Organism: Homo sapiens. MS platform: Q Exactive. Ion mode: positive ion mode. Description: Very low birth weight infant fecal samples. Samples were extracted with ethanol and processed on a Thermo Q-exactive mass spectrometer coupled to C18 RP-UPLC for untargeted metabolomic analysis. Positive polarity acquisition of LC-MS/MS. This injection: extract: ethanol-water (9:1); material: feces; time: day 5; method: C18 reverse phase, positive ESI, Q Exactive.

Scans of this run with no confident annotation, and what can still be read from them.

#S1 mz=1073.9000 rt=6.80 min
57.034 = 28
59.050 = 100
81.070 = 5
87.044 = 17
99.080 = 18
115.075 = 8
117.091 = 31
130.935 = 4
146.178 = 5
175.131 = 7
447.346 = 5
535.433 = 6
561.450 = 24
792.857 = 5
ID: By mass alone: 87.044 C4H7O2+, 81.070 C6H9+, 59.050 C3H7O+, 57.034 C3H5O+.

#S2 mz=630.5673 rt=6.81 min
57.070 = 26 [C4H9+]
69.070 = 14 [C5H9+]
71.086 = 20 [C5H11+]
81.070 = 16 [C6H9+]
83.086 = 16 [C6H11+]
90.977 = 22
95.086 = 26 [C7H11+]
109.101 = 16 [C8H13+]
313.273 = 100 [C19H37O3+]
314.276 = 18
339.289 = 59 [C21H39O3+]
561.450 = 17
577.521 = 29 [C37H69O4+]
578.524 = 14
ID: Tentative composition C37H76NO6+.

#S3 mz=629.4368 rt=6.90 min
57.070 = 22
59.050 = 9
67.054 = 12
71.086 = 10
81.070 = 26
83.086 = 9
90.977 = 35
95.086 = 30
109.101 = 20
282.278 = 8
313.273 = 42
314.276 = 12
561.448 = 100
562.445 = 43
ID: By mass alone: 109.101 C8H13+, 95.086 C7H11+, 83.086 C6H11+, 81.070 C6H9+, 71.086 C5H11+, 67.054 C5H7+, 59.050 C3H7O+, 57.070 C4H9+.

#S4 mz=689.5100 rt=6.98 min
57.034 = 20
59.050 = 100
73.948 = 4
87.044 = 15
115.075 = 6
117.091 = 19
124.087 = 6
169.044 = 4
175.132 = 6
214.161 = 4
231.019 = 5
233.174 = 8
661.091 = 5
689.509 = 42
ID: By mass alone: 124.087 C6H10N3+, 87.044 C4H7O2+, 59.050 C3H7O+, 57.034 C3H5O+.

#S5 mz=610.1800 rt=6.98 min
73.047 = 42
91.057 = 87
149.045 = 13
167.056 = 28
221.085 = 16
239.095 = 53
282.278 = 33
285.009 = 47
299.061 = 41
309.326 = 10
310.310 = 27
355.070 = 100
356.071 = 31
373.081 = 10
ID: Likely siloxane background ion.

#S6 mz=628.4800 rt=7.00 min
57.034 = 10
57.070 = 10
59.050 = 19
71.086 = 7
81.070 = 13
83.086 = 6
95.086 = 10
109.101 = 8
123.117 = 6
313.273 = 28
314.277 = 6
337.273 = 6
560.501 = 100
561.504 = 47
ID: Tentative composition C35H66NO8+. Much of the strong signal is not assigned to this ion.

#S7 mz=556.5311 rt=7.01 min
60.045 = 40 [C2H6NO+]
67.054 = 12 [C5H7+]
69.070 = 14 [C5H9+]
81.070 = 25 [C6H9+]
87.044 = 64 [C4H7O2+]
95.085 = 12 [C7H11+]
97.101 = 10 [C7H13+]
109.102 = 9 [C8H13+]
266.285 = 54 [C18H36N+]
272.258 = 13 [C16H34NO2+]
284.294 = 65 [C18H38NO+]
520.506 = 11 [C34H66NO2+]
538.520 = 100 [C34H68NO3+]
539.523 = 52
ID: C34H70NO4+; most likely C34H69NO4 as [M+H]+. No structure assigned.

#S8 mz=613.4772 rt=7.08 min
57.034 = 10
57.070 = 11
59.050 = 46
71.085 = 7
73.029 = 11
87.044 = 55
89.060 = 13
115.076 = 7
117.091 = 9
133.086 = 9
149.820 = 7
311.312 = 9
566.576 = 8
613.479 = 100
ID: Tentative formulas, best first: C34H65N2O7+, score 0.29. By mass alone: 89.060 C4H9O2+, 87.044 C4H7O2+, 73.029 C3H5O2+, 71.085 C5H11+, 59.050 C3H7O+, 57.070 C4H9+, 57.034 C3H5O+.

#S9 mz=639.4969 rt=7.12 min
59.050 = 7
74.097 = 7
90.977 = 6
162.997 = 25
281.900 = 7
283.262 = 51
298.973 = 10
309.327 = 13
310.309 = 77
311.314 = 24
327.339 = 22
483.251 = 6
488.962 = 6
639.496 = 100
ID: By mass alone: 74.097 C4H12N+, 59.050 C3H7O+.

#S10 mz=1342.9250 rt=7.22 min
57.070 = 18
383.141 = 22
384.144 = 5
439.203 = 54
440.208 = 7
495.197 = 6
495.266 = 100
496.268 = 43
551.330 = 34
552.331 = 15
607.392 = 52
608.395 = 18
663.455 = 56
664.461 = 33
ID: Tentative composition C84H130NO8P2+. This ion alone may not settle the call.

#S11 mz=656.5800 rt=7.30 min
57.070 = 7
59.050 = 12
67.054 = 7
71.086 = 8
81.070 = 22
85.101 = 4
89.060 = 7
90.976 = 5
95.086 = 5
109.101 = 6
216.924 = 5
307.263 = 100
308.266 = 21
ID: Tentative formulas, best first: C39H78NO6+, score 0.63. Top candidate: [M+NH4]+ of C39H74O6. Assuming C39H78NO6+: fragments: 307.263 C20H35O2+, 109.101 C8H13+, 95.086 C7H11+, 85.101 C6H13+, 81.070 C6H9+, 71.086 C5H11+, 67.054 C5H7+, 59.050 C3H7O+, 57.070 C4H9+.

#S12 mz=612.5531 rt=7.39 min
57.070 = 13 [C4H9+]
59.050 = 6 [C3H7O+]
67.055 = 12 [C5H7+]
69.070 = 12 [C5H9+]
71.086 = 11 [C5H11+]
81.070 = 21 [C6H9+]
83.086 = 5 [C6H11+]
89.060 = 6
93.070 = 4 [C7H9+]
95.085 = 25 [C7H11+]
109.101 = 18 [C8H13+]
307.262 = 100 [C20H35O2+]
308.267 = 21
ID: C37H74NO5+; most likely C37H70O5 as [M+NH4]+. No structure assigned.

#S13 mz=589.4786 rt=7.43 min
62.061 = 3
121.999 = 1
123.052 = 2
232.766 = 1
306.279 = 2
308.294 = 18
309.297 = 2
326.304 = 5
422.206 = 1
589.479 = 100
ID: Tentative formulas, best first: C32H65N2O7+, score 0.10. By mass alone: 62.061 C2H8NO+.

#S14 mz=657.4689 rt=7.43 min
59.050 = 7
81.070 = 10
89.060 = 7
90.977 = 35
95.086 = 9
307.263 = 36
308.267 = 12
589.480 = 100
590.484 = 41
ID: By mass alone: 95.086 C7H11+, 89.060 C4H9O2+, 81.070 C6H9+, 59.050 C3H7O+.

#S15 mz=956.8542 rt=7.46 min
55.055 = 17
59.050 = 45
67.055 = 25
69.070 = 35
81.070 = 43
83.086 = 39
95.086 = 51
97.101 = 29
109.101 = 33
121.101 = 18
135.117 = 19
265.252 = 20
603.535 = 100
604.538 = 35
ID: By mass alone: 135.117 C10H15+, 121.101 C9H13+, 109.101 C8H13+, 97.101 C7H13+, 95.086 C7H11+, 83.086 C6H11+, 81.070 C6H9+, 69.070 C5H9+, 67.055 C5H7+, 59.050 C3H7O+, 55.055 C4H7+.
